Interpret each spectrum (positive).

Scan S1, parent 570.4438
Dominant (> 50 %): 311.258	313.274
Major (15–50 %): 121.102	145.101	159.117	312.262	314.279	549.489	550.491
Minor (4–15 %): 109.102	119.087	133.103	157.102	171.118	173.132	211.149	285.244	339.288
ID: Fragments with one fitting formula: 171.118 C13H15+, 157.102 C12H13+, 145.101 C11H13+, 133.103 C10H13+, 121.102 C9H13+, 119.087 C9H11+, 109.102 C8H13+. RT = 10.5 min

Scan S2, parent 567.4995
Dominant (> 50 %): 311.260 [C19H35O3+]	313.275 [C19H37O3+]
Major (15–50 %): 145.102 [C11H13+]	205.160 [C14H21O+]	312.262	314.279	336.246	488.366	549.491 [C35H65O4+ loss of H2O]
Minor (4–15 %): 119.086 [C9H11+]	121.101 [C9H13+]	133.102 [C10H13+]	135.117 [C10H15+]	157.101 [C12H13+]	159.117 [C12H15+]	171.117 [C13H15+]	489.368	550.491
ID: Ion formula probably C35H67O5+. RT = 10.5 min

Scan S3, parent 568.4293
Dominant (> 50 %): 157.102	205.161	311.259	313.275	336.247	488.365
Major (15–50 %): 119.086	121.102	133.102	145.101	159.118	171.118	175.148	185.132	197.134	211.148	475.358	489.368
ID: Fragments with one fitting formula: 171.118 C13H15+, 159.118 C12H15+, 157.102 C12H13+, 145.101 C11H13+, 133.102 C10H13+, 121.102 C9H13+, 119.086 C9H11+. RT = 10.5 min

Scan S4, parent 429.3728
Dominant (> 50 %): 165.091 [C10H13O2+]
Major (15–50 %): 177.091 [C11H13O2+]	205.120
Minor (4–15 %): 137.095	149.099	163.112 [C11H15O+]	164.082	166.094	173.135	191.106	204.116	219.144	261.184	427.341	429.374 [C29H49O2+ (precursor)]
ID: Ion formula C29H49O2+; adduct and structure open. A better scan would help confirm this. RT = 10.6 min

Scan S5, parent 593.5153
Dominant (> 50 %): 313.275 [C19H37O3+]	337.274 [C21H37O3+]
Major (15–50 %): 311.259 [C19H35O3+]	338.280	339.291 [C21H39O3+]	575.503 [C37H67O4+ loss of H2O]	576.504
Minor (4–15 %): 95.085 [C7H11+]	109.100	121.103	135.114	239.238 [C16H31O+]	245.224	263.239 [C18H31O+]	312.261	314.279	340.291	593.518 [C37H69O5+ (precursor)]
ID: Ion formula probably C37H69O5+. RT = 10.6 min

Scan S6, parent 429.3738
Dominant (> 50 %): 165.092 [C10H13O2+]
Major (15–50 %): 163.112 [C11H15O+]	177.092 [C11H13O2+]	191.107 [C12H15O2+]	205.122	429.374 [C29H49O2+ (precursor)]
Minor (4–15 %): 137.099	149.095	164.083	166.096	175.113 [C12H15O+]	219.137
ID: C29H49O2+; most likely C29H48O2 as [M+H]+. No structure assigned. Likely class: Prenol lipids. RT = 10.6 min.
Ranked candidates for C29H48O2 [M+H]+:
  C=C(C)CCCC(C)CCCC(C)CCCC1(C)CCc2c(C)c(O)c(C)c(C)c2O1 (0.30)
  C=C(C)C(CCC(C)CCCC(C)C)CCC1(C)CCc2c(C)c(O)c(C)c(C)c2O1 (0.03)
  other (0.67)

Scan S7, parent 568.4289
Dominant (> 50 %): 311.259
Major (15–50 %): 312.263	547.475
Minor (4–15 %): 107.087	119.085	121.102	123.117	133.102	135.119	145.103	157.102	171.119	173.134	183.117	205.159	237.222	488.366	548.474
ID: Fragments with one fitting formula: 173.134 C13H17+, 157.102 C12H13+, 133.102 C10H13+, 123.117 C9H15+, 121.102 C9H13+. RT = 10.6 min

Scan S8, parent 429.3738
Dominant (> 50 %): 165.092 [C10H13O2+]
Major (15–50 %): 177.091 [C11H13O2+]	191.108 [C12H15O2+]	205.122 [C13H17O2+]
Minor (4–15 %): 135.082 [C9H11O+]	137.098	149.097 [C10H13O+]	163.113 [C11H15O+]	164.084	166.095	175.112 [C12H15O+]	219.139 [C14H19O2+]	233.154 [C15H21O2+]	429.374 [C29H49O2+ (precursor)]
ID: C29H49O2+; most likely C29H48O2 as [M+H]+. No structure assigned. RT = 10.7 min.
Ranked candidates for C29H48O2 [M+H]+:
  C=C(C)CCCC(C)CCCC(C)CCCC1(C)CCc2c(C)c(O)c(C)c(C)c2O1 (0.30)
  C=C(C)C(CCC(C)CCCC(C)C)CCC1(C)CCc2c(C)c(O)c(C)c(C)c2O1 (0.03)
  other (0.67)

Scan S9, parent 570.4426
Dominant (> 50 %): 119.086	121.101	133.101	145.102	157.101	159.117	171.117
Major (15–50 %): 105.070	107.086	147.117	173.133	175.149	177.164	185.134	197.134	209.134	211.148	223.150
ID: Fragments with one fitting formula: 173.133 C13H17+, 171.117 C13H15+, 159.117 C12H15+, 147.117 C11H15+, 145.102 C11H13+, 133.101 C10H13+, 121.101 C9H13+, 119.086 C9H11+, 107.086 C8H11+, 105.070 C8H9+. RT = 10.7 min

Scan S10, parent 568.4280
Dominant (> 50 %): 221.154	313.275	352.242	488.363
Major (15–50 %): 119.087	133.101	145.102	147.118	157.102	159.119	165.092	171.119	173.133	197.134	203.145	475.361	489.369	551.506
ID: Fragments with one fitting formula: 173.133 C13H17+, 159.119 C12H15+, 157.102 C12H13+, 147.118 C11H15+, 145.102 C11H13+, 133.101 C10H13+, 119.087 C9H11+. RT = 11.0 min

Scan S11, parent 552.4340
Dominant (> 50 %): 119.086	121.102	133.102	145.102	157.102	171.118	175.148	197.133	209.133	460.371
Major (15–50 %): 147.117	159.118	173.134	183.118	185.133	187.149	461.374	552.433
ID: Fragments with one fitting formula: 173.134 C13H17+, 171.118 C13H15+, 159.118 C12H15+, 157.102 C12H13+, 147.117 C11H15+, 145.102 C11H13+, 133.102 C10H13+, 121.102 C9H13+, 119.086 C9H11+. RT = 11.2 min

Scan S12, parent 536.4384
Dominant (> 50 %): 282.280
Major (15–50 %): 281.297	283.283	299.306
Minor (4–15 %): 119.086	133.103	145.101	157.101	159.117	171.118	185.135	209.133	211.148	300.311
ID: Fragments with one fitting formula: 171.118 C13H15+, 145.101 C11H13+, 119.086 C9H11+. RT = 11.9 min

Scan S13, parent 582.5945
Dominant (> 50 %): 282.282 [C18H36NO+]
Major (15–50 %): 281.297 [C18H37N2+]	299.305 [C18H39N2O+]	537.535 [C34H69N2O2+ loss of C2H7N]
Minor (4–15 %): 283.282	300.309	538.542
ID: Likely N-[2-(hexadecanoylamino)ethyl]octadecanamide, CCCCCCCCCCCCCCCCCC(=O)NCCNC(=O)CCCCCCCCCCCCCCC or a close isomer (C36H72N2O2, [M+NH4]+). RT = 12.0 min.
Ranked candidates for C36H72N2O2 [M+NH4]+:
  N-[2-(hexadecanoylamino)ethyl]octadecanamide, CCCCCCCCCCCCCCCCCC(=O)NCCNC(=O)CCCCCCCCCCCCCCC (0.71)
  other (0.29)

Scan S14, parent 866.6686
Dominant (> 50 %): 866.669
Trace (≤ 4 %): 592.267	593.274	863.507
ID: Ion formula probably C48H93NNaO10+. This ion alone may not settle the call. RT = 12.1 min

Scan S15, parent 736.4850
Dominant (> 50 %): 164.008 [C2H8NNaO4P+]	573.490	595.471 [C37H64NaO4+]	693.448 [C37H67NaO8P+ loss of C2H5N]	736.490 [C39H72NNaO8P+ (precursor)]
Major (15–50 %): 120.966	574.492	596.473	599.503 [C37H68NaO4+]	694.452
Minor (4–15 %): 146.001 [C4H5NO3P+]	239.238 [C16H31O+]	437.209 [C21H35NaO6P+]	455.222	600.512	611.470	613.481	695.453
ID: C39H72NNaO8P+; most likely C39H72NO8P as [M+Na]+. No structure assigned. RT = 13.1 min

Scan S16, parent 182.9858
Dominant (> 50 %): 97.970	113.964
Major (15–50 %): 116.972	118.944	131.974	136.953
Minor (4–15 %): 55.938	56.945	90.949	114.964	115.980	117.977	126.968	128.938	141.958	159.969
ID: Reads as inorganic or metal-containing ion. RT = 13.3 min

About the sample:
Source given for the study: food metagenome
Instrument: maXis
Preparation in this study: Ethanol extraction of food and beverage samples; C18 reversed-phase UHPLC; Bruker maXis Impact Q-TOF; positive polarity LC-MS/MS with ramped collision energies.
Extract: ethanol
Material: food and beverage
Method: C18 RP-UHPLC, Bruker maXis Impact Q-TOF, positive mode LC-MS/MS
Project: Global Foodomics dataset 3500
